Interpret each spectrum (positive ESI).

{"SpectrumId": 1, "ParentMz": 658.5100, "Charge": "1+", "peakList": [[57.0706, 3], [73.0290, 2], [73.0654, 2], [74.0970, 8], [80.9484, 3], [87.0446, 6, "C4H7O2+"], [89.0602, 100, "C4H9O2+"], [117.0913, 3], [133.0860, 50, "C6H13O3+"], [134.0893, 3], [177.1122, 10, "C8H17O4+"], [219.0528, 7], [219.0544, 15], [303.3310, 4]]}
Call: C33H72NO11+; most likely C33H68O11 as [M+NH4]+. No structure assigned. Likely class: Organooxygen compounds. Estimated probability 0.74. Elutes at 33.7 min.
Chance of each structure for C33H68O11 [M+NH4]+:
  22% C13-Alcohol-10-ethoxylate, CCCCCCCCCCCCCOCCOCCOCCOCCOCCOCCOCCOCCOCCOCCO
  20% CCCCCCCCCCCC(C)OCCOCCOCCOCCOCCOCCOCCOCCOCCOCCO
  5% CC(C)CCCCCCCCCCOCCOCCOCCOCCOCCOCCOCCOCCOCCOCCO
  53% not listed

{"SpectrumId": 2, "ParentMz": 524.4520, "Charge": "1+", "peakList": [[57.0706, 8, "C4H9+"], [71.0862, 8, "C5H11+"], [74.0971, 37], [75.1004, 6], [80.9484, 4], [85.1017, 4, "C6H13+"], [87.0446, 11, "C4H7O2+"], [88.0398, 13], [89.0602, 100], [90.0636, 4], [103.0394, 31, "C4H7O3+"], [106.0503, 7], [119.0705, 3], [121.0861, 2], [131.0704, 5, "C6H11O3+"], [133.0860, 68], [134.0894, 3], [147.0653, 4], [155.0105, 7], [173.0210, 2], [175.0965, 3], [177.1122, 11], [207.1228, 2], [219.7445, 5], [327.2012, 4], [341.3050, 26], [342.3085, 4]]}
Call: Ion formula probably C28H62NO7+. Estimated probability 0.84. Elutes at 33.7 min.

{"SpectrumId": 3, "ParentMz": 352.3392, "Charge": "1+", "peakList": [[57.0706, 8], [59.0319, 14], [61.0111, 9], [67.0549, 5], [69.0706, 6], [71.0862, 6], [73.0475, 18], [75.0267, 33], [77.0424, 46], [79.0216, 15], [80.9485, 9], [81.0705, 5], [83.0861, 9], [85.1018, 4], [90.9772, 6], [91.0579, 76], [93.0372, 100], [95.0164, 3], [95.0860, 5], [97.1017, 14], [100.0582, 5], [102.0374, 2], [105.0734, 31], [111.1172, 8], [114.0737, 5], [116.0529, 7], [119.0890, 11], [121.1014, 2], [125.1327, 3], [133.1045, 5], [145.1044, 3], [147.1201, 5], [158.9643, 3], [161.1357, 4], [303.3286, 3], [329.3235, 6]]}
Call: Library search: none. Formula: undetermined. Small ions: 111.1172 C8H15+, 97.1017 C7H13+, 83.0861 C6H11+, 81.0705 C6H9+, 71.0862 C5H11+, 69.0706 C5H9+, 57.0706 C4H9+. Elutes at 33.8 min.

{"SpectrumId": 4, "ParentMz": 476.3220, "Charge": "1+", "peakList": [[57.0706, 6, "C4H9+"], [64.9781, 3], [74.0971, 100], [80.9484, 8], [81.0704, 2], [82.9455, 3], [89.0603, 7, "C4H9O2+"], [112.0999, 3], [133.0861, 5, "C6H13O3+"], [212.9724, 2], [219.0614, 9], [219.0627, 19], [219.0647, 13], [220.9410, 2], [238.9517, 3], [253.0424, 3], [280.9621, 7], [303.3293, 7], [307.1094, 4], [338.9207, 3], [363.1718, 3]]}
Call: Ion formula probably C24H46NO8+. This spectrum alone may not be enough to confirm it. Estimated probability 0.55. Elutes at 33.8 min.

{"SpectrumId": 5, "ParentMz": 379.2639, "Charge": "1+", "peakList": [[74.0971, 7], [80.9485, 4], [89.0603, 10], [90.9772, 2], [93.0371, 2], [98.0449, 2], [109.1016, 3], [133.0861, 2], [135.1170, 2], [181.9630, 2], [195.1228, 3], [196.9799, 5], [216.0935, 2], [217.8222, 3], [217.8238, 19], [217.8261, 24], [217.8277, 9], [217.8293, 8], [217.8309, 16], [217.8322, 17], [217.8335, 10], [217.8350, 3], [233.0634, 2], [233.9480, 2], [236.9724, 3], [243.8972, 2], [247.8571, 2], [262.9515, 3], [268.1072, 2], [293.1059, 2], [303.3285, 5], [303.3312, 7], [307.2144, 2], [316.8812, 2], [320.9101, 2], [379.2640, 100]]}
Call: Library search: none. Formula: undetermined. Small ions: 135.1170 C10H15+, 133.0861 C6H13O3+, 109.1016 C8H13+, 89.0603 C4H9O2+, 74.0971 C4H12N+. Elutes at 33.9 min.

{"SpectrumId": 6, "ParentMz": 583.4420, "Charge": "1+", "peakList": [[57.0706, 15, "C4H9+"], [71.0862, 16, "C5H11+"], [73.0655, 5, "C4H9O+"], [74.0971, 25], [80.9485, 3], [85.1018, 10, "C6H13+"], [87.0446, 6, "C4H7O2+"], [89.0603, 100, "C4H9O2+"], [117.0913, 3], [133.0861, 38, "C6H13O3+"], [177.1123, 8, "C8H17O4+"], [219.0590, 6], [219.0604, 11], [219.0623, 8], [303.3311, 2]]}
Call: [M+H]+ of C30H62O10; a weak lead is Polidocanol, CCCCCCCCCCCCOCCOCCOCCOCCOCCOCCOCCOCCOCCO or something close to it. Likely class: Organooxygen compounds. Estimated probability 0.59. Elutes at 34.0 min.
Chance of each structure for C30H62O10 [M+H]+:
  43% Polidocanol, CCCCCCCCCCCCOCCOCCOCCOCCOCCOCCOCCOCCOCCO
  57% not listed

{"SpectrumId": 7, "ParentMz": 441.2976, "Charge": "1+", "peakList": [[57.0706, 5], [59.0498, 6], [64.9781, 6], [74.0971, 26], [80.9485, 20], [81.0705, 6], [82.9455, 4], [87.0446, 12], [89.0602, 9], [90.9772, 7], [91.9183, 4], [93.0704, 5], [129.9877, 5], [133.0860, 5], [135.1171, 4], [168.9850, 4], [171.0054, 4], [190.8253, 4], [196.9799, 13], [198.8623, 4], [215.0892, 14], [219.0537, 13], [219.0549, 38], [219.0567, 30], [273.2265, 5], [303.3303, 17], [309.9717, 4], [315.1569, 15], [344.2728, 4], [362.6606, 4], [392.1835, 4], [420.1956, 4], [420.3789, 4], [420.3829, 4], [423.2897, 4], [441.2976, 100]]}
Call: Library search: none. Formula: undetermined. Small ions: 135.1171 C10H15+, 133.0860 C6H13O3+, 93.0704 C7H9+, 89.0602 C4H9O2+, 87.0446 C4H7O2+, 81.0705 C6H9+, 74.0971 C4H12N+, 59.0498 C3H7O+, 57.0706 C4H9+. Elutes at 34.0 min.

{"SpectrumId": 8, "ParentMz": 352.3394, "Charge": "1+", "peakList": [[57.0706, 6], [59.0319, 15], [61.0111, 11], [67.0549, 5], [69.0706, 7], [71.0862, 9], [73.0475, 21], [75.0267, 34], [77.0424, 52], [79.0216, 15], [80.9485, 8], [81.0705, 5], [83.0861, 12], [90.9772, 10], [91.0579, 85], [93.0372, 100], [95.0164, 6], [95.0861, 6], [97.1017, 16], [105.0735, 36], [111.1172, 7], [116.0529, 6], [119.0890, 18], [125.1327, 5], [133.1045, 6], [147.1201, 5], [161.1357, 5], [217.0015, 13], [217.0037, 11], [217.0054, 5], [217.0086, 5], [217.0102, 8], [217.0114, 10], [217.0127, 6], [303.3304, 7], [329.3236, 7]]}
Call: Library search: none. Formula: undetermined. Small ions: 125.1327 C9H17+, 111.1172 C8H15+, 97.1017 C7H13+, 95.0861 C7H11+, 83.0861 C6H11+, 81.0705 C6H9+, 71.0862 C5H11+, 69.0706 C5H9+, 67.0549 C5H7+, 57.0706 C4H9+. Elutes at 34.7 min.

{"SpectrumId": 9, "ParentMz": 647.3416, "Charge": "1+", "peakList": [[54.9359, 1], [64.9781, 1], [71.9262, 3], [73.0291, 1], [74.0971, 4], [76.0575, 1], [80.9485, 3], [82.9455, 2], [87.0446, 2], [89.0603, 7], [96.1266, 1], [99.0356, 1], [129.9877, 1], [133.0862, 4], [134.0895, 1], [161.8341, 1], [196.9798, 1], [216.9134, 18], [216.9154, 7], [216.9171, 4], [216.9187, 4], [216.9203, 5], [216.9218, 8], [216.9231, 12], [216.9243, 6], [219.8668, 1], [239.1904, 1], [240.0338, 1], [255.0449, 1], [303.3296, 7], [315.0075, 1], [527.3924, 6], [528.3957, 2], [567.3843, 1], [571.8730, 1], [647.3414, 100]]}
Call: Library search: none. Formula: undetermined. Small ions: 133.0862 C6H13O3+, 89.0603 C4H9O2+, 87.0446 C4H7O2+, 74.0971 C4H12N+, 73.0291 C3H5O2+. Elutes at 34.7 min.

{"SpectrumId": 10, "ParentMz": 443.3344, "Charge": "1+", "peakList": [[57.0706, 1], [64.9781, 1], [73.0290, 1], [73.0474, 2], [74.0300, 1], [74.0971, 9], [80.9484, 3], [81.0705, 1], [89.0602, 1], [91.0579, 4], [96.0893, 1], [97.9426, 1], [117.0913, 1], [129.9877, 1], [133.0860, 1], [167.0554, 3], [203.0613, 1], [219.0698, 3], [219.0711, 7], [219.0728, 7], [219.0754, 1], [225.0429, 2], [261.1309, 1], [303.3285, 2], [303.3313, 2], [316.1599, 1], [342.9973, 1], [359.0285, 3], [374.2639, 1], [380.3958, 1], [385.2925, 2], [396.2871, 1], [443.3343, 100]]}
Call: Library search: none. Formula: undetermined. Small ions: 133.0860 C6H13O3+, 117.0913 C6H13O2+, 89.0602 C4H9O2+, 81.0705 C6H9+, 74.0971 C4H12N+, 73.0290 C3H5O2+, 57.0706 C4H9+. Elutes at 34.9 min.

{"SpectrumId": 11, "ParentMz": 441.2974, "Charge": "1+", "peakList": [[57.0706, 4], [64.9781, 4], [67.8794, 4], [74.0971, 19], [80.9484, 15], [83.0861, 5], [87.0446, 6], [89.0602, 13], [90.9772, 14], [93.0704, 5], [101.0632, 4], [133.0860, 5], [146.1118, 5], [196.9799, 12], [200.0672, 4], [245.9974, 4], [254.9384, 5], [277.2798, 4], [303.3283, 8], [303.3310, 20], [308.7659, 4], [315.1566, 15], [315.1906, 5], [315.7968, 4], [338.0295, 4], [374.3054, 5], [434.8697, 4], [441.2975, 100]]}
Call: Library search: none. Formula: undetermined. Small ions: 133.0860 C6H13O3+, 93.0704 C7H9+, 89.0602 C4H9O2+, 87.0446 C4H7O2+, 83.0861 C6H11+, 74.0971 C4H12N+, 57.0706 C4H9+. Elutes at 34.9 min.

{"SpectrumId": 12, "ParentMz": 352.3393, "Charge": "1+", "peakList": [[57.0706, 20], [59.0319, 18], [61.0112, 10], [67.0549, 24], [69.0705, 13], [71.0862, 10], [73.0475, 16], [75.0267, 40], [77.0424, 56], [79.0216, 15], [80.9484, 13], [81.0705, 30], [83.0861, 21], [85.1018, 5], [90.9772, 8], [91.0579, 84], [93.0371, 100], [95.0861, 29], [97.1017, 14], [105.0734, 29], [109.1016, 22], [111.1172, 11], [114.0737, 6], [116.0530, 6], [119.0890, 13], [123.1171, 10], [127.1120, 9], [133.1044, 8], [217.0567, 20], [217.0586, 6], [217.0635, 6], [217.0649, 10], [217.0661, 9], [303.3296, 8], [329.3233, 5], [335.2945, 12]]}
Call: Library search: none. Formula: undetermined. Small ions: 127.1120 C8H15O+, 123.1171 C9H15+, 111.1172 C8H15+, 109.1016 C8H13+, 97.1017 C7H13+, 95.0861 C7H11+, 85.1018 C6H13+, 83.0861 C6H11+, 81.0705 C6H9+, 71.0862 C5H11+, 69.0705 C5H9+, 67.0549 C5H7+, 57.0706 C4H9+. Elutes at 35.6 min.

{"SpectrumId": 13, "ParentMz": 658.5101, "Charge": "1+", "peakList": [[74.0971, 2], [87.0446, 7, "C4H7O2+"], [89.0602, 100, "C4H9O2+"], [107.0707, 3], [133.0861, 58, "C6H13O3+"], [177.1123, 12, "C8H17O4+"], [303.3301, 4]]}
Call: C33H72NO11+; most likely C33H68O11 as [M+NH4]+. No structure assigned. Likely class: Organooxygen compounds. Estimated probability 0.77. Elutes at 35.6 min.
Chance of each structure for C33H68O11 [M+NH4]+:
  23% C13-Alcohol-10-ethoxylate, CCCCCCCCCCCCCOCCOCCOCCOCCOCCOCCOCCOCCOCCOCCO
  20% CCCCCCCCCCCC(C)OCCOCCOCCOCCOCCOCCOCCOCCOCCOCCO
  5% CC(C)CCCCCCCCCCOCCOCCOCCOCCOCCOCCOCCOCCOCCOCCO
  52% not listed

{"SpectrumId": 14, "ParentMz": 628.4999, "Charge": "1+", "peakList": [[57.0706, 3], [71.0862, 5, "C5H11+"], [73.0290, 4, "C3H5O2+"], [73.0654, 2], [74.0971, 11], [80.9484, 3], [85.1017, 3], [87.0446, 8, "C4H7O2+"], [89.0602, 100, "C4H9O2+"], [107.0706, 4, "C4H11O3+"], [133.0860, 57, "C6H13O3+"], [177.1122, 9, "C8H17O4+"], [219.0728, 7], [219.0741, 12], [219.0757, 16], [219.0778, 10], [220.9345, 3], [288.9218, 2], [303.3294, 7], [338.9202, 3], [368.9523, 3]]}
Call: [M+NH4]+ of C32H66O10; a weak lead is CCCCCCCCCCCCCCOCCOCCOCCOCCOCCOCCOCCOCCOCCO or something close to it. Likely class: Organooxygen compounds. Estimated probability 0.51. Elutes at 35.9 min.
Chance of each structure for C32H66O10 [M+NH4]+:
  31% CCCCCCCCCCCCCCOCCOCCOCCOCCOCCOCCOCCOCCOCCO
  69% not listed

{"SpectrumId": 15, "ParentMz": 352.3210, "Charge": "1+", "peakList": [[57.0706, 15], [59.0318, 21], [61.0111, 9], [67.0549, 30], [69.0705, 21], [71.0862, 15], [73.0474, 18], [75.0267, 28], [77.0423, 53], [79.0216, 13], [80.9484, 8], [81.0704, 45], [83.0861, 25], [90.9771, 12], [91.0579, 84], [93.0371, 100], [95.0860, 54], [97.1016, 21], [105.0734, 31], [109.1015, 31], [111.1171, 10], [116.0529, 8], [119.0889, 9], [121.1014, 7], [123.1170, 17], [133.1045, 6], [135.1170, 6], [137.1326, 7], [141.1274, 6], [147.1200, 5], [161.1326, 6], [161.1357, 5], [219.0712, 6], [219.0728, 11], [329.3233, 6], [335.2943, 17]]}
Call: C22H42NO2+; most likely C22H38O2 as [M+NH4]+. No structure assigned. Much of the strong signal is not assigned to this ion. Elutes at 36.0 min.

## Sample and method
Sample origin: Vipera
Acquired on: Q Exactive HF
Preparation in this study: Venom samples analysed native or reduced with TCEP; top-down LC-MS/MS on Q Exactive HF.
Sample metadata: material: venom; treatment: native (not reduced)
Data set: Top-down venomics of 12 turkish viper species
